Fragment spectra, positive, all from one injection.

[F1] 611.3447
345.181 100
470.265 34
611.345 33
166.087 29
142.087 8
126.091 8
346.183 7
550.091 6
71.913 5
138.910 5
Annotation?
Likely formula C33H46N4O7 ([M+H]+, ion C33H47N4O7+). (p = 0.85). Retention 209 s.
Possible structures for C33H46N4O7 [M+H]+ (probability): CCC1C(C=C2NC(Cc3[nH]c(CC4NC(=O)C(C(C)O)=C4C)c(C)c3CCC(=O)O)=C(CCC(=O)O)C2C)NC(=O)C1C: 0.09 | CCC1C(CC2=NC(Cc3[nH]c(CC4NC(=O)C(CCO)=C4C)c(C)c3CCC(=O)O)C(CCC(=O)O)=C2C)NC(=O)C1C (in silico): 0.07 | CCC1=C(C)C(Cc2[nH]c(Cc3[nH]c(CC4NC(=O)C(C)C4CCO)c(C)c3CCC(=O)O)c(CCC(=O)O)c2C)NC1=O (in silico): 0.04 | not listed: 0.80
Assigned peaks: 126.091 C7H12NO+ | 142.087 C7H12NO2+ | 166.087 C9H12NO2+ | 345.181 C19H25N2O4+ | 470.265 C26H36N3O5+ | 611.345 precursor

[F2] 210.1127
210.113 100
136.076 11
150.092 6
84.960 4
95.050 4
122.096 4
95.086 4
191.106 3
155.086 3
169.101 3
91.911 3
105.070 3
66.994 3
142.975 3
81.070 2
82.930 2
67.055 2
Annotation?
Tentative composition C11H16NO3+. (p = 0.79). Retention 209 s.
Assigned peaks: 67.055 C5H7+ | 81.070 C6H9+ | 95.050 C6H7O+ | 95.086 C7H11+ | 105.070 C8H9+ | 122.096 C8H12N+ | 136.076 C8H10NO+ | 150.092 C9H12NO+ | 210.113 precursor

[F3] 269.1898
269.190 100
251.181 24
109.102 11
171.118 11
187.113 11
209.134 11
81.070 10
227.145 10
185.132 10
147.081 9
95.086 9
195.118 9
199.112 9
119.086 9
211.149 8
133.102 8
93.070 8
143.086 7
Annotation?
Tentative composition C19H25O+. (p = 0.83). Retention 208 s.
Possible structures (probability): CC12C=CC(=O)C=C1CCC1C2=CCC2(C)CCCC12 as [M+H]+: 0.19 | 6-Dehydrotestosterone, CC12CCC(=O)C=C1C=CC1C2CCC2(C)C(O)CCC12 as [M+H-H2O]+: 0.12 | CC12CCC3C(=CC=C4CCCCC43C)C1=CC(=O)C2 as [M+H]+: 0.05 | not listed: 0.64
Assigned peaks: 81.070 C6H9+ | 93.070 C7H9+ | 95.086 C7H11+ | 109.102 C8H13+ | 119.086 C9H11+ | 133.102 C10H13+ | 143.086 C11H11+ | 147.081 C10H11O+ | 171.118 C13H15+ | 185.132 C14H17+ | 187.113 C13H15O+ | 199.112 C14H15O+ | 211.149 C16H19+ | 269.190 precursor

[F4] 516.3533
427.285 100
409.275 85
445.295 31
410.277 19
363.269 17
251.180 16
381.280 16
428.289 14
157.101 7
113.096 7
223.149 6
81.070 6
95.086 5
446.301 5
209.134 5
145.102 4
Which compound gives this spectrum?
Likely formula C27H46O8 ([M+NH4]+, ion C27H50NO8+). (p = 0.88). Retention 209 s.
Assigned peaks: 81.070 C6H9+ | 95.086 C7H11+ | 113.096 C7H13O+ | 145.102 C11H13+ | 157.101 C12H13+ | 209.134 C16H17+ | 223.149 C17H19+ | 251.180 C19H23+ | 381.280 C26H37O2+ | 427.285 C27H39O4+ | 445.295 C27H41O5+

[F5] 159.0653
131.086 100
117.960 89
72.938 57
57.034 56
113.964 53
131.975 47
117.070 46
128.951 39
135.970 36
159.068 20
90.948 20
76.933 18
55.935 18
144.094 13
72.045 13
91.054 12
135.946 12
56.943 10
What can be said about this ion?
Tentative composition C7H11O4+. This scan alone may not settle the call. Retention 211 s.

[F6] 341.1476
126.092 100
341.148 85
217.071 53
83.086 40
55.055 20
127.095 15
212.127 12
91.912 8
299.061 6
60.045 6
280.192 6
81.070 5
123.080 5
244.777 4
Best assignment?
Tentative composition C17H22N2NaO4+. This scan alone may not settle the call. (p = 0.75). Retention 212 s.
Assigned peaks: 55.055 C4H7+ | 60.045 C2H6NO+ | 81.070 C6H9+ | 83.086 C6H11+ | 123.080 C8H11O+ | 126.092 C7H12NO+ | 217.071 C10H12NNaO3+• | 341.148 precursor

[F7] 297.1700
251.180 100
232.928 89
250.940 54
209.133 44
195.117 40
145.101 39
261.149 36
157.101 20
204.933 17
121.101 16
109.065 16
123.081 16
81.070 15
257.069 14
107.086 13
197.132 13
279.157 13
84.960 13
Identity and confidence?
Losses from the precursor: 2 H2O to 261.149. Small ions: 145.101 C11H13+, 123.081 C8H11O+, 121.101 C9H13+, 109.065 C7H9O+, 107.086 C8H11+, 81.070 C6H9+. Retention 208 s.

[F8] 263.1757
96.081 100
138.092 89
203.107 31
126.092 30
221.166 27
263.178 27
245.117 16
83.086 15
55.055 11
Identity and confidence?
Tentative composition C15H23N2O2+. (p = 0.58). Retention 210 s.
Assigned peaks: 55.055 C4H7+ | 83.086 C6H11+ | 96.081 C6H10N+ | 126.092 C7H12NO+ | 138.092 C8H12NO+ | 203.107 C13H15O2+ | 221.166 C13H21N2O+ | 263.178 precursor

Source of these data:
Species: Rattus norvegicus
MS platform: Q Exactive
Preparation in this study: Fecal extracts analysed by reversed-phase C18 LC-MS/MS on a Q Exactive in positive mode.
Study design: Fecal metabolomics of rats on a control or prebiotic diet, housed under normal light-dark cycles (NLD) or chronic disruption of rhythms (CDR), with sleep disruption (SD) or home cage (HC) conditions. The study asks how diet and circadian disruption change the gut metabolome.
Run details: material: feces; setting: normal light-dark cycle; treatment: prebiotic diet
Project: ONR Primary - Rat - fecal
